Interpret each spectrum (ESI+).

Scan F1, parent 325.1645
strong (>30%): 215.107 [C14H15O2+ loss of C3H10O4] 233.117 [C14H17O3+ loss of C3H8O3] 293.139 [C16H21O5+ loss of CH4O]
medium (5-30%): 159.117 [C12H15+ loss of C5H10O6] 173.096 [C12H13O+ loss of C5H12O5] 187.112 [C13H15O+ loss of C4H10O5] 205.123 [C13H17O2+ loss of C4H8O4] 219.138 [C14H19O2+ loss of C3H6O4] 247.133 [C15H19O3+ loss of C2H6O3] 265.144 [C15H21O4+ loss of C2H4O2]
Assignment: Ion C17H25O6+, likely [M+H]+ of C17H24O6; structure open. It comes off at 9.0 min.

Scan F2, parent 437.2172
strong (>30%): 138.998 239.143 [C17H19O+ loss of C6H14O7] 257.117 [C16H17O3+ loss of C7H16O5] 285.118 285.144 299.128 299.164 [C19H23O3+ loss of C4H10O5] 327.160 [C20H23O4+ loss of C3H10O4] 345.171 [C20H25O5+ loss of C3H8O3] 359.186 [C21H27O5+ loss of C2H6O3]
Assignment: Ion C23H33O8+, likely [M+H]+ of C23H32O8; structure open. Likely class: Prenol lipids. It comes off at 9.0 min.

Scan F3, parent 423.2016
strong (>30%): 264.269
medium (5-30%): 93.070 [C7H9+] 225.128 [C16H17O+ loss of C6H14O7] 243.139 [C16H19O2+ loss of C6H12O6] 253.123 271.133 [C17H19O3+ loss of C5H12O5] 285.149 [C18H21O3+ loss of C4H10O5] 313.144 [C19H21O4+ loss of C3H10O4] 331.154 [C19H23O5+ loss of C3H8O3] 345.170 [C20H25O5+ loss of C2H6O3]
Assignment: Ion C22H31O8+, likely [M+H]+ of C22H30O8; structure open. It comes off at 9.0 min.

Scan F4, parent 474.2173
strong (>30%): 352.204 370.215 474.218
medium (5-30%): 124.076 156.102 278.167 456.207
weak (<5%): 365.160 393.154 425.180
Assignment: Precursor loses H2O to 456.207. Ranked ion formulas (unconfirmed): C22H38NO6P2+, score 0.75. If right, neutral C22H37NO6P2, [M+H]+. If C22H38NO6P2+: assigned ions: 456.207 C22H36NO5P2+, 352.204 C19H31NO3P+, 156.102 C8H14NO2+, 124.076 C7H10NO+. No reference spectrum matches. It comes off at 9.1 min.

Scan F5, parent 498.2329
strong (>30%): 283.133 311.128 329.139 343.155 357.133 371.148 [C21H23O6+ loss of C3H13NO4] 371.186 [C22H27O5+ loss of C2H9NO5] 389.160 [C21H25O7+ loss of C3H11NO3] 417.145 449.174
Assignment: Tentative composition C24H36NO10+. It comes off at 9.1 min.

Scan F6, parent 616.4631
strong (>30%): 117.091 [C6H13O2+] 175.133 [C9H19O3+]
medium (5-30%): 97.065 [C6H9O+] 115.076 [C6H11O2+] 119.086 [C9H11+] 233.175 [C12H25O4+]
weak (<5%): 95.050 [C6H7O+] 99.081 [C6H11O+] 155.070 [C8H11O3+] 181.086 [C10H13O3+]
Assignment: [M+NH4]+ of C30H62O11; probably PPG (10), CC(O)COC(C)COC(C)COC(C)COC(C)COC(C)COC(C)COC(C)COC(C)COC(C)CO or a near isomer. Likely class: Organooxygen compounds. It comes off at 9.1 min.
Ranked candidates for C30H62O11 [M+NH4]+: 0.21 PPG (10), CC(O)COC(C)COC(C)COC(C)COC(C)COC(C)COC(C)COC(C)COC(C)COC(C)CO; 0.79 none of these

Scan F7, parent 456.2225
strong (>30%): 287.128 301.144 315.123 329.139 [C19H21O5+ loss of C3H13NO4] 329.176 [C20H25O4+ loss of C2H9NO5] 347.149 [C19H23O6+ loss of C3H11NO3] 375.144 [C20H23O7+ loss of C2H11NO2] 389.159 389.197 407.166
Assignment: Ion C22H34NO9+, likely [M+NH4]+ of C22H30O9; structure open. It comes off at 9.2 min.

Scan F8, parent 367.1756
strong (>30%): 119.086 [C9H11+] 159.117 [C12H15+] 187.112 [C13H15O+ loss of C6H12O6] 215.107 [C14H15O2+ loss of C5H12O5] 229.122 [C15H17O2+ loss of C4H10O5] 247.133 [C15H19O3+ loss of C4H8O4] 257.117 [C16H17O3+ loss of C3H10O4] 275.128 [C16H19O4+ loss of C3H8O3] 289.144 [C17H21O4+ loss of C2H6O3] 307.155 [C17H23O5+ loss of C2H4O2]
Assignment: Ion C19H27O7+, likely [M+H]+ of C19H26O7; structure open. It comes off at 9.2 min.

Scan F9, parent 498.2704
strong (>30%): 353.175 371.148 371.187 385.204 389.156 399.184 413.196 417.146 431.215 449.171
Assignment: Tentative composition C25H40NO9+. This scan alone may not settle the call. Some main peaks are unassigned, so the spectrum may be mixed. It comes off at 9.2 min.

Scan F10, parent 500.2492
strong (>30%): 299.128 313.144 331.155 341.139 359.149 373.165 [C21H25O6+ loss of C3H13NO4] 391.179 419.170 [C22H27O8+ loss of C2H11NO2] 433.180 451.197 [C23H31O9+ loss of CH7NO]
Assignment: Ion C24H38NO10+, likely [M+NH4]+ of C24H34O10; structure open. It comes off at 9.2 min.

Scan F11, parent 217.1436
strong (>30%): 97.102 [C7H13+ loss of C4H8O4] 107.086 [C8H11+ loss of C3H10O4] 125.096 [C8H13O+ loss of C3H8O3] 203.128 [C10H19O4+ loss of CH2]
medium (5-30%): 79.055 [C6H7+ loss of C5H14O4] 83.086 [C6H11+ loss of C5H10O4] 93.070 [C7H9+ loss of C4H12O4] 135.081 [C9H11O+ loss of C2H10O3] 153.091 [C9H13O2+ loss of C2H8O2] 157.122 [C9H17O2+ (piece *CCCCCCCC(=O)OC)]
Assignment: [M+H]+ of C11H20O4, probably Dimethyl azelate, COC(=O)CCCCCCCC(=O)OC. Likely class: Fatty Acyls. It comes off at 9.2 min.
Ranked candidates for C11H20O4 [M+H]+: 0.71 Dimethyl azelate, COC(=O)CCCCCCCC(=O)OC; 0.04 10-Methoxy-10-oxodecanoic acid, COC(=O)CCCCCCCCC(=O)O; 0.25 none of these

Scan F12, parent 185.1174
strong (>30%): 83.086 [C6H11+ loss of C4H6O3] 97.102 [C7H13+ loss of C3H4O3] 107.086 [C8H11+ loss of C2H6O3] 125.096 [C8H13O+ loss of C2H4O2]
medium (5-30%): 79.055 [C6H7+ loss of C4H10O3] 81.071 [C6H9+ loss of C4H8O3] 93.070 [C7H9+ loss of C3H8O3] 135.081 [C9H11O+ loss of CH6O2]
weak (<5%): 83.050 [C5H7O+ loss of C5H10O2] 111.081 [C7H11O+ loss of C3H6O2]
Assignment: Tentatively COC(=O)CCCCCCCC(=O)O (C10H18O4, [M+H-H2O]+). It comes off at 9.2 min.
Ranked candidates for C10H18O4 [M+H-H2O]+: 0.60 COC(=O)CCCCCCCC(=O)O; 0.06 Sebacic acid, O=C(O)CCCCCCCCC(=O)O; 0.34 none of these

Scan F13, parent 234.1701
strong (>30%): 97.102 [C7H13+ loss of C4H11NO4] 125.096 [C8H13O+ loss of C3H11NO3] 203.128 [C10H19O4+ loss of CH5N]
medium (5-30%): 83.086 [C6H11+ loss of C5H13NO4] 107.086 [C8H11+ loss of C3H13NO4] 135.081 [C9H11O+ loss of C2H13NO3] 153.091 [C9H13O2+ loss of C2H11NO2] 157.122 [C9H17O2+ loss of C2H7NO2] 185.117 [C10H17O3+ loss of CH7NO] 217.144 [C11H21O4+ loss of NH3]
Assignment: Tentatively Dimethyl azelate, COC(=O)CCCCCCCC(=O)OC (C11H20O4, [M+NH4]+). It comes off at 9.2 min.
Ranked candidates for C11H20O4 [M+NH4]+: 0.52 Dimethyl azelate, COC(=O)CCCCCCCC(=O)OC; 0.06 10-Methoxy-10-oxodecanoic acid, COC(=O)CCCCCCCCC(=O)O; 0.42 none of these

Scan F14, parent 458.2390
strong (>30%): 257.117 271.133 299.128 317.139 331.154 [C19H23O5+ loss of C3H13NO4] 349.165 [C19H25O6+ loss of C3H11NO3] 359.149 [C20H23O6+ loss of C2H13NO3] 377.160 [C20H25O7+ loss of C2H11NO2] 391.175 [C21H27O7+ loss of CH9NO2] 409.187 [C21H29O8+ loss of CH7NO]
Assignment: Ion C22H36NO9+, likely [M+NH4]+ of C22H32O9; structure open. It comes off at 9.3 min.

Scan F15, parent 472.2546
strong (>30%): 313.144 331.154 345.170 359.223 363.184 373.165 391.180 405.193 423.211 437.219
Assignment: Tentative composition C23H38NO9+. This ion alone may not settle the call. It comes off at 9.4 min.

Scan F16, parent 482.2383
strong (>30%): 119.086 [C9H11+] 313.144 327.160 355.154 [C21H23O5+ loss of C3H13NO4] 355.191 [C22H27O4+ loss of C2H9NO5] 373.165 [C21H25O6+ loss of C3H11NO3] 387.176 401.154 415.168 433.180
Assignment: Ion formula C24H36NO9+; adduct and structure open. It comes off at 9.4 min.

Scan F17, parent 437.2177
strong (>30%): 93.070 [C7H9+] 107.086 [C8H11+] 219.174 [C15H23O+] 225.128 [C16H17O+] 267.138 285.149 [C18H21O3+ loss of C5H12O5] 299.165 [C19H23O3+ loss of C4H10O5] 327.160 [C20H23O4+ loss of C3H10O4] 359.186 [C21H27O5+ loss of C2H6O3] 387.180 [C22H27O6+ loss of CH6O2]
Assignment: Ion C23H33O8+, likely [M+H]+ of C23H32O8; structure open. It comes off at 9.4 min.

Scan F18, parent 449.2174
strong (>30%): 81.071 [C6H9+] 93.070 [C7H9+] 107.086 [C8H11+] 119.086 [C9H11+] 135.081 [C9H11O+] 145.101 [C11H13+] 297.149 [C19H21O3+ loss of C5H12O5] 371.185 [C22H27O5+ loss of C2H6O3] 413.155 417.192 [C23H29O7+ loss of CH4O]
Assignment: Ion C24H33O8+, likely [M+H]+ of C24H32O8; structure open. It comes off at 9.4 min.

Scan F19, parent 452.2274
strong (>30%): 265.123 283.133 297.149 325.143 [C20H21O4+ loss of C3H13NO4] 343.154 [C20H23O5+ loss of C3H11NO3] 357.170 [C21H25O5+ loss of C2H9NO3] 371.148 [C21H23O6+ loss of C2H11NO2] 375.180 [C21H27O6+ loss of C2H7NO2] 385.161 403.172
Assignment: Ion C23H34NO8+, likely [M+NH4]+ of C23H30O8; structure open. It comes off at 9.4 min.

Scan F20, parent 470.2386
strong (>30%): 283.133 311.128 315.159 329.139 343.154 [C20H23O5+ loss of C3H13NO4] 361.164 [C20H25O6+ loss of C3H11NO3] 375.180 [C21H27O6+ loss of C2H9NO3] 389.156 403.169 421.183
Assignment: Ion C23H36NO9+, likely [M+NH4]+ of C23H32O9; structure open. It comes off at 9.5 min.

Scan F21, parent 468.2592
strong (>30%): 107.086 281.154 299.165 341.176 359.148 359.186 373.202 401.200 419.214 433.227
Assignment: Ion formula C24H38NO8+; adduct and structure open. It comes off at 9.5 min.

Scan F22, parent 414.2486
strong (>30%): 245.117 273.113 287.164 [C18H23O3+ loss of C3H13NO4] 305.139 315.160 [C19H23O4+ loss of C2H13NO3] 319.191 [C19H27O4+ loss of C2H9NO3] 333.133 347.186 [C20H27O5+ loss of CH9NO2] 365.159 365.198 [C20H29O6+ loss of CH7NO]
Assignment: Ion C21H36NO7+, likely [M+NH4]+ of C21H32O7; structure open. It comes off at 9.5 min.

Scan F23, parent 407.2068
strong (>30%): 121.040 241.122 [C16H17O2+ loss of C6H14O5] 255.138 [C17H19O2+ loss of C5H12O5] 269.154 [C18H21O2+ loss of C4H10O5] 297.149 [C19H21O3+ loss of C3H10O4] 315.159 [C19H23O4+ loss of C3H8O3] 329.175 [C20H25O4+ loss of C2H6O3] 375.182 [C21H27O6+ loss of CH4O] 389.243 407.205 [precursor]
Assignment: Ion C22H31O7+, likely [M+H]+ of C22H30O7; structure open. This scan alone may not settle the call. It comes off at 9.5 min.

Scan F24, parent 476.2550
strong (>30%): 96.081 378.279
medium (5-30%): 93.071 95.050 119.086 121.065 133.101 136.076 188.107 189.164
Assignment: Precursor loses H3PO4 to 378.279. Fragments with one fitting formula: 136.076 C8H10NO+, 133.101 C10H13+, 121.065 C8H9O+, 119.086 C9H11+, 96.081 C6H10N+, 95.050 C6H7O+, 93.071 C7H9+. Formula: undetermined. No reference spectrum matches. It comes off at 9.5 min.

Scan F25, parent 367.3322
strong (>30%): 183.186 [C11H23N2+ loss of C11H20O2] 349.322 [C22H41N2O+ loss of H2O] 367.332 [precursor]
medium (5-30%): 119.086 [C9H11+] 173.096 [C12H13O+ loss of C10H30N2O] 187.112 [C13H15O+ loss of C9H28N2O] 215.107 229.123 257.154 275.128
Assignment: Tentative composition C22H43N2O2+. It comes off at 9.5 min.

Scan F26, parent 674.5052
strong (>30%): 117.091 [C6H13O2+] 175.133 [C9H19O3+]
medium (5-30%): 97.066 [C6H9O+] 99.081 [C6H11O+] 101.097 [C6H13O+] 115.076 [C6H11O2+] 233.175 [C12H25O4+]
weak (<5%): 79.055 81.071 [C6H9+] 105.070
Assignment: Tentatively PPG (11), CC(O)COC(C)COC(C)COC(C)COC(C)COC(C)COC(C)COC(C)COC(C)COC(C)COC(C)CO (C33H68O12, [M+NH4]+). Likely class: Organooxygen compounds. It comes off at 9.6 min.
Ranked candidates for C33H68O12 [M+NH4]+: 0.68 PPG (11), CC(O)COC(C)COC(C)COC(C)COC(C)COC(C)COC(C)COC(C)COC(C)COC(C)COC(C)CO; 0.32 none of these

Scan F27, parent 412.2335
strong (>30%): 235.074 243.138 285.149 [C18H21O3+ loss of C3H13NO4] 303.160 [C18H23O4+ loss of C3H11NO3] 317.176 [C19H25O4+ loss of C2H9NO3] 331.155 [C19H23O5+ loss of C2H11NO2] 335.186 [C19H27O5+ loss of C2H7NO2] 345.170 [C20H25O5+ loss of CH9NO2] 363.181 [C20H27O6+ loss of CH7NO]
medium (5-30%): 313.144 [C19H21O4+ loss of C2H13NO3]
Assignment: Ion C21H34NO7+, likely [M+NH4]+ of C21H30O7; structure open. It comes off at 9.6 min.

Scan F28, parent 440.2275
strong (>30%): 253.123 271.133 285.149 299.128 313.144 [C19H21O4+ loss of C3H13NO4] 331.154 [C19H23O5+ loss of C3H11NO3] 345.169 [C20H25O5+ loss of C2H9NO3] 359.149 [C20H23O6+ loss of C2H11NO2] 363.181 [C20H27O6+ loss of C2H7NO2] 391.173
Assignment: Ion C22H34NO8+, likely [M+NH4]+ of C22H30O8; structure open. It comes off at 9.6 min.

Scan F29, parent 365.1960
strong (>30%): 159.117 [C12H15+] 185.132 [C14H17+ loss of C6H12O6] 213.127 [C15H17O+ loss of C5H12O5] 227.143 [C16H19O+ loss of C4H10O5] 245.154 [C16H21O2+ loss of C4H8O4] 255.138 [C17H19O2+ loss of C3H10O4] 273.149 [C17H21O3+ loss of C3H8O3] 287.164 [C18H23O3+ loss of C2H6O3] 315.159 [C19H23O4+ loss of CH6O2] 333.170 [C19H25O5+ loss of CH4O]
Assignment: Ion C20H29O6+, likely [M+H]+ of C20H28O6; structure open. It comes off at 9.6 min.

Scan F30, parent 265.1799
strong (>30%): 119.086 [C9H11+ loss of C7H14O3] 135.081 [C9H11O+ loss of C7H14O2] 145.101 [C11H13+ loss of C5H12O3] 149.060 [C9H9O2+ loss of C7H16O] 173.132 [C13H17+ loss of C3H8O3] 205.122 [C13H17O2+ loss of C3H8O] 205.159 [C14H21O+ loss of C2H4O2] 233.118 233.154 [C15H21O2+ loss of CH4O] 265.180 [precursor]
Assignment: Ion C16H25O3+, likely [M+H]+ of C16H24O3; structure open. It comes off at 9.6 min.

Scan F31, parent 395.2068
strong (>30%): 133.101 [C10H13+] 159.117 [C12H15+] 173.096 [C12H13O+] 197.133 [C15H17+ loss of C6H14O7] 225.128 243.138 [C16H19O2+ loss of C5H12O5] 257.154 [C17H21O2+ loss of C4H10O5] 285.149 [C18H21O3+ loss of C3H10O4] 303.159 [C18H23O4+ loss of C3H8O3] 363.182
Assignment: Ion C21H31O7+, likely [M+H]+ of C21H30O7; structure open. It comes off at 9.7 min.

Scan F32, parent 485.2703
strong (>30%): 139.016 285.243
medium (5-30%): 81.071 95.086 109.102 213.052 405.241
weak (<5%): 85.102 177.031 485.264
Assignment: Fragments with one fitting formula: 109.102 C8H13+, 95.086 C7H11+, 81.071 C6H9+. Formula: undetermined. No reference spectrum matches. It comes off at 9.7 min.

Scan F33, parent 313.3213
strong (>30%): 268.264 [C17H34NO+ loss of C2H7N] 313.321 [precursor]
medium (5-30%): 239.143
Assignment: [M+H]+ of C19H40N2O; a weak lead is N-[3-(dimethylamino)propyl]tetradecanamide, CCCCCCCCCCCCCC(=O)NCCCN(C)C or something close to it. Likely class: Fatty Acyls. It comes off at 9.7 min.
Ranked candidates for C19H40N2O [M+H]+: 0.62 N-[3-(dimethylamino)propyl]tetradecanamide, CCCCCCCCCCCCCC(=O)NCCCN(C)C; 0.38 none of these

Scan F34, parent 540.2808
strong (>30%): 93.070 [C7H9+] 95.086 [C7H11+] 105.071 [C8H9+] 107.086 [C8H11+] 109.065 [C7H9O+] 119.086 [C9H11+] 135.081 [C9H11O+] 469.192 487.200 491.235
Assignment: Ion C27H42NO10+, likely [M+NH4]+ of C27H38O10; structure open. It comes off at 9.7 min.

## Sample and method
Source given for the study: environmental samples
Instrument: Q Exactive
Preparation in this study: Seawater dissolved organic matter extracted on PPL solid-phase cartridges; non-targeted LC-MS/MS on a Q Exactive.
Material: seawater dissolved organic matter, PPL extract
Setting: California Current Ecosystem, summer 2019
Extract: PPL solid-phase extraction
Data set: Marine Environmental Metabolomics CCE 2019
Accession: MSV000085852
